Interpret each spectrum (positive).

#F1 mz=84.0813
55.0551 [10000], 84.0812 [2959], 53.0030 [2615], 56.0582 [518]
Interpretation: Best ion formula, uncertain: C5H10N+. (p = 0.85). RT = 17.1 min.
Peaks:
  m/z 84.0812 C5H10N+ (precursor)
  m/z 55.0551 C4H7+ (CH3N lost)

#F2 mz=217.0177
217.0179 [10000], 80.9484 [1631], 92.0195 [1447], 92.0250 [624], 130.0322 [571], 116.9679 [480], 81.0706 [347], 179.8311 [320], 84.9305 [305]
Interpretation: Reads as inorganic or metal-containing ion. A better scan would help confirm this. (p = 0.78). RT = 17.2 min

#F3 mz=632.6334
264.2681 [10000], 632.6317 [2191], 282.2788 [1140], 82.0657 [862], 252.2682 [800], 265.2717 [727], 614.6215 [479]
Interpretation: Ion formula C42H82NO2+; adduct and structure open. RT = 17.2 min

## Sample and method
Sample origin: Homo sapiens
Acquired on: Q-Exactive MS
Study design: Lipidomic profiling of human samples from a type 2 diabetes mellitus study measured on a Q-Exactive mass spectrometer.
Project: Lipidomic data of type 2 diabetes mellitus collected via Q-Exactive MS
